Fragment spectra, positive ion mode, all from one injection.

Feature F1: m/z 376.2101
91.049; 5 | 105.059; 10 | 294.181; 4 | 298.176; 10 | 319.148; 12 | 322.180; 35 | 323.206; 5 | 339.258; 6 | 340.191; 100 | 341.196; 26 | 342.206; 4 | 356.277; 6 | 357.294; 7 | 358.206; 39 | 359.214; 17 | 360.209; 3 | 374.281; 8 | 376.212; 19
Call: Neutral losses: 3 H2O to 322.180. Ranked ion formulas (unconfirmed): C21H30NO5+, score 0.09. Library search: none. RT 18.3 min.

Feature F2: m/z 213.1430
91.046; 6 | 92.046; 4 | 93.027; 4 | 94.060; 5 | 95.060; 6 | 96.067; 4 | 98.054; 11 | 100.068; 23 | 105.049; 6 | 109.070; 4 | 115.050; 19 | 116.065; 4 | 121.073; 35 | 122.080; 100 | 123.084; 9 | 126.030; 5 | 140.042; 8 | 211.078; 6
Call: Neutral losses: C3H9NO2 to 122.080. Low-mass fragments fit 122.080 C4H12NO3+. No confident formula. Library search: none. RT 17.8 min.

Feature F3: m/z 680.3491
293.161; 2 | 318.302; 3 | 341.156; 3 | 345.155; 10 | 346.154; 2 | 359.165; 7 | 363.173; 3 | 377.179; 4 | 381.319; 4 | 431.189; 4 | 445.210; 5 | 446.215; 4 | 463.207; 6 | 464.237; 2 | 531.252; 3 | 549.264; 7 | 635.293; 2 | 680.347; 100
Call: Neutral losses: C2H7N to 635.293. Ranked ion formulas (unconfirmed): C38H50NO10+, score 0.08. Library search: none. RT 17.9 min.

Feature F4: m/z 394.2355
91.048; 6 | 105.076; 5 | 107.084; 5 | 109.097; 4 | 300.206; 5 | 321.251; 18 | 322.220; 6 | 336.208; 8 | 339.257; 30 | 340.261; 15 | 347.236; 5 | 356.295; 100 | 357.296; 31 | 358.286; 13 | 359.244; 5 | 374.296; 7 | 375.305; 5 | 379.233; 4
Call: Tentative composition C18H37NO6P+. Another ion of the same compound would help confirm this. Some main peaks are unassigned, so the spectrum may be mixed. RT 17.6 min.

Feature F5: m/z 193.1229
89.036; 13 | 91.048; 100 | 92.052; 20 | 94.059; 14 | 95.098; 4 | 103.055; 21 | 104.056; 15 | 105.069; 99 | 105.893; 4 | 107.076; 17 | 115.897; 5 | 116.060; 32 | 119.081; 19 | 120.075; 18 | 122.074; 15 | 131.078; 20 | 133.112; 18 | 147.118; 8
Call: Ion C12H17O2+, likely [M+H]+ of C12H16O2; structure open. Some main peaks are unassigned, so the spectrum may be mixed. RT 17.7 min.

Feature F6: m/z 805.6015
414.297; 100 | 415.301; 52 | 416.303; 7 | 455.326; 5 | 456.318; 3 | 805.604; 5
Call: Tentative composition C48H82N2NaO6+. Confidence 0.62. RT 17.7 min.

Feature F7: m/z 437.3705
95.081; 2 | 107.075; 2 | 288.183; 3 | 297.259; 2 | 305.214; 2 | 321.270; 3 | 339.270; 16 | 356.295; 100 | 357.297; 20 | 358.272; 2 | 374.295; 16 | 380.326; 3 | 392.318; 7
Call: Tentative composition C26H49N2O3+. This scan alone may not settle the call. Confidence 0.56. RT 17.8 min.
Peaks:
- 392.318 C24H42NO3+
- 356.295 C24H38NO+

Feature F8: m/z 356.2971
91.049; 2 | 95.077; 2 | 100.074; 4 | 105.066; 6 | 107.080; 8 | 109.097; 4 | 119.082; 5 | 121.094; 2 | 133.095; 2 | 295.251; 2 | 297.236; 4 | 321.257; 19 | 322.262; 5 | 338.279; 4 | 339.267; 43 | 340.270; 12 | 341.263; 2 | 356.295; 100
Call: Tentative composition C24H38NO+. Confidence 0.75. RT 17.7 min.
Peaks:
- 356.295 precursor
- 339.267 C24H35O+
- 321.257 C24H33+

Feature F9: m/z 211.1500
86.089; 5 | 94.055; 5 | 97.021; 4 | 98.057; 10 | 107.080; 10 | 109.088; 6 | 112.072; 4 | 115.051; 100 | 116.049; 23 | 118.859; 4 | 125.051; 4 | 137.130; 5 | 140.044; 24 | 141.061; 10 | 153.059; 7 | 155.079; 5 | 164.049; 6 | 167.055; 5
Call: No confident formula. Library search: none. RT 18.2 min.

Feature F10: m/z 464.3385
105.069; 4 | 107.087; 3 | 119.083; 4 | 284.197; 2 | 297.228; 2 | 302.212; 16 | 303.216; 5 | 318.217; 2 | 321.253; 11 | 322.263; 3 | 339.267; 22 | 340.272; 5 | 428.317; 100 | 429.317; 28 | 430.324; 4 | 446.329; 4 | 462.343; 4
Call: Likely CC(CCC(=O)NCCC(=O)O)C1CCC2C3CCC4CC(O)CCC4(C)C3CC(O)C12C or a close isomer (C27H45NO5, [M+H]+). Confidence 0.72. RT 18.1 min.
Peaks:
- 428.317 C27H42NO3+
- 339.267 C24H35O+
- 302.212 C19H28NO2+

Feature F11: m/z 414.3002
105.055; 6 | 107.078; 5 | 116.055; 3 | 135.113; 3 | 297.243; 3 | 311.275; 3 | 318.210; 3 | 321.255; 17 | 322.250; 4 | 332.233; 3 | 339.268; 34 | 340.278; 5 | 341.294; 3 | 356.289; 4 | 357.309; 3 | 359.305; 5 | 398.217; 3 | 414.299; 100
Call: Tentative composition C26H40NO3+. Possibly formed in the source. Confidence 0.78. RT 17.3 min.
Peaks:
- 414.299 precursor
- 339.268 C24H35O+
- 321.255 C24H33+
- 318.210 C19H28NO3+
- 311.275 C23H35+
- 297.243 C18H33O3+
- 105.055 C4H9O3+

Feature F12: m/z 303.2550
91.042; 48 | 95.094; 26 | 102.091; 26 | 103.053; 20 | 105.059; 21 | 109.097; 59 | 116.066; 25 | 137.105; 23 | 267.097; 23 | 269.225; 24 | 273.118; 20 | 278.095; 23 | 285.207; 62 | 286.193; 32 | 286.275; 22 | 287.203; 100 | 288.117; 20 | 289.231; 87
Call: No confident formula. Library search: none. RT 18.3 min.

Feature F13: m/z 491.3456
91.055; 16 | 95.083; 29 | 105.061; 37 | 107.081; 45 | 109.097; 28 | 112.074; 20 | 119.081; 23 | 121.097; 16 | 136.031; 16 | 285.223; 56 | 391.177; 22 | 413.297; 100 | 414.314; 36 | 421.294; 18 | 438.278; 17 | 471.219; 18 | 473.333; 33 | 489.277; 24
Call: Neutral losses: H2O to 473.333, C6H6 to 413.297. No confident formula. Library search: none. RT 18.0 min.

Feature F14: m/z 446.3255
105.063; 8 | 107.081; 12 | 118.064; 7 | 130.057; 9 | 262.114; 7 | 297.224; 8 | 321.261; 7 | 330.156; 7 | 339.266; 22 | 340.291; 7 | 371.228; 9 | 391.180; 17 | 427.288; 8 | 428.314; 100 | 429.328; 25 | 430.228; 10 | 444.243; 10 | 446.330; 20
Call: Tentative composition C27H44NO4+. This scan alone may not settle the call. Confidence 0.77. RT 18.1 min.
Peaks:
- 446.330 precursor
- 428.314 C27H42NO3+
- 339.266 C24H35O+
- 321.261 C24H33+
- 297.224 C21H29O+

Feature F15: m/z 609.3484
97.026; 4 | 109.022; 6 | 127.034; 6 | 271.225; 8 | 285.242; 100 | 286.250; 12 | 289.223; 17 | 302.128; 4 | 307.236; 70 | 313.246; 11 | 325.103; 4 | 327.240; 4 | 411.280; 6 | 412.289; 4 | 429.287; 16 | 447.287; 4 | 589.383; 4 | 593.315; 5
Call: Neutral losses: C6H12O6 to 429.287, C12H20O10 to 285.242. No confident formula. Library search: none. RT 18.3 min.

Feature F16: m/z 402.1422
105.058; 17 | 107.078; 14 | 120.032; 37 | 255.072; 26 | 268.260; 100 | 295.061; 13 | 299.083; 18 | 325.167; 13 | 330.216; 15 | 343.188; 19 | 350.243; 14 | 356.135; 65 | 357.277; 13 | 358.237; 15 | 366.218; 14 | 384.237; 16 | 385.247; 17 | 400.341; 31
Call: Neutral losses: CH2O2 to 356.135. No confident formula. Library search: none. RT 18.3 min.

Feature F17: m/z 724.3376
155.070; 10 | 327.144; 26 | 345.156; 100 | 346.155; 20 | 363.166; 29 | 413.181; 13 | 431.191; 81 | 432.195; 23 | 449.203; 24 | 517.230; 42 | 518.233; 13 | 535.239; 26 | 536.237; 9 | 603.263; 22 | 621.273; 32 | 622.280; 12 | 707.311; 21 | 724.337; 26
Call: Neutral losses: NH3 to 707.311. Ranked ion formulas (unconfirmed): C32H54NO17+, score 0.38; C39H50NO12+, score 0.23. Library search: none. RT 18.1 min.

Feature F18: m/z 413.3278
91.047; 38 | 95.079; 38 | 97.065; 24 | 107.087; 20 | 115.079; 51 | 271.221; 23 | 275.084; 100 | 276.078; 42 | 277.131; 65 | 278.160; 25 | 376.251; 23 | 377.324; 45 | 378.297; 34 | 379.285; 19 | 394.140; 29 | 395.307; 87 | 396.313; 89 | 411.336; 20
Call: Low-mass fragments fit 107.087 C8H11+. No confident formula. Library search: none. RT 17.8 min.

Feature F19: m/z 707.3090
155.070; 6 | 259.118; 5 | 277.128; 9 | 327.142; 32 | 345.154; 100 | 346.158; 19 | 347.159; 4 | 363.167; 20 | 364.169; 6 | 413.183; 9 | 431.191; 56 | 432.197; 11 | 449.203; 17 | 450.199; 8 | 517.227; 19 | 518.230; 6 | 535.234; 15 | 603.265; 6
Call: Ranked ion formulas (unconfirmed): C39H47O12+, score 0.17. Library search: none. RT 18.1 min.

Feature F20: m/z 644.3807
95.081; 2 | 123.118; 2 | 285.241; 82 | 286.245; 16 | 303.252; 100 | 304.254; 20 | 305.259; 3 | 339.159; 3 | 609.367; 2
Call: Tentative composition C29H58NO14+. RT 18.3 min.
Peaks:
- 303.252 C17H35O4+
- 285.241 C17H33O3+

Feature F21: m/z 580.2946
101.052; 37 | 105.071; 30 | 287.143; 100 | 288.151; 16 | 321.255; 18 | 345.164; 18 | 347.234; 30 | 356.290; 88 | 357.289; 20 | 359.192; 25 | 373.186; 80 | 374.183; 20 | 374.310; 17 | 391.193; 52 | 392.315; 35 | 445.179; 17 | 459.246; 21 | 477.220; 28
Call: Ranked ion formulas (unconfirmed): C26H46NO13+, score 0.08. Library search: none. RT 17.6 min.

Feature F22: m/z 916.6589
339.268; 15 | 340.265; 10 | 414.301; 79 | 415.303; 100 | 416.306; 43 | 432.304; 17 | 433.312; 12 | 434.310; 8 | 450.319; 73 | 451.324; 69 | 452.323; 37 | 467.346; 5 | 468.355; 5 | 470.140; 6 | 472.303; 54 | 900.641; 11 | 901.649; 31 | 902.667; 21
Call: Tentative composition C52H90N3O10+. Another ion of the same compound would help confirm this. Confidence 0.65. RT 17.4 min.
Peaks:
- 340.265 C23H34NO+

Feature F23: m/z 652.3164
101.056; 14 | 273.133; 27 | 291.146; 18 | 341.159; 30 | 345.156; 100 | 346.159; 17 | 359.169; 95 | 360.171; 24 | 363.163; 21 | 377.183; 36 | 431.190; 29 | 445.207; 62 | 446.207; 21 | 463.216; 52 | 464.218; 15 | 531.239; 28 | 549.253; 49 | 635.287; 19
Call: Neutral losses: NH3 to 635.287. Ranked ion formulas (unconfirmed): C36H46NO10+, score 0.18; C33H50NO10S+, score 0.10. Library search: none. RT 17.9 min.

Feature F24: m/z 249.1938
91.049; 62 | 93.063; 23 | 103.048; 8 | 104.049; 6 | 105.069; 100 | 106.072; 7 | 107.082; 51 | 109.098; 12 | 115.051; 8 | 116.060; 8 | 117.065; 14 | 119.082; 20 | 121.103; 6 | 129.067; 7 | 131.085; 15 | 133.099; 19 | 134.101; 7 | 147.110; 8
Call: Ranked ion formulas (unconfirmed): C10H25N4O3+, score 0.74. Top candidate: [M+H]+ of C10H24N4O3. Assuming C10H25N4O3+: assigned ions: 133.099 C5H13N2O2+, 129.067 C5H9N2O2+, 119.082 C4H11N2O2+, 117.065 C4H9N2O2+, 115.051 C4H7N2O2+, 107.082 C3H11N2O2+, 105.069 C8H9+, 104.049 C7H6N+, 91.049 C2H7N2O2+. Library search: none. RT 17.7 min.

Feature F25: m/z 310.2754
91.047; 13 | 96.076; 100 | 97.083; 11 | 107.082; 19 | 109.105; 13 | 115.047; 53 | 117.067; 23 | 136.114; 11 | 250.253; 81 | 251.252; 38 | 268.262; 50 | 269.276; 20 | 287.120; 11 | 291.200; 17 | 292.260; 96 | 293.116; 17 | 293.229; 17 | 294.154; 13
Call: Neutral losses: C2H2O to 268.262, C2H4O2 to 250.253. Low-mass fragments fit 136.114 C9H14N+. No confident formula. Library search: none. RT 17.4 min.

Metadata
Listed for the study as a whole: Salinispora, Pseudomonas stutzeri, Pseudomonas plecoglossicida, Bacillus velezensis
MS platform: micrOTOF-Q II
Preparation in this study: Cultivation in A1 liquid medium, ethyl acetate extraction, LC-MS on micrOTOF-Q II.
Study design: Marine bacterial isolates were grown in A1 liquid medium and extracted with ethyl acetate for molecular networking. The runs cover different isolates plus a medium control.
Material: culture extract
Extract: ethyl acetate
Medium: A1 liquid medium
Dataset: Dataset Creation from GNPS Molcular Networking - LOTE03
Keywords: Marine, Bacteria
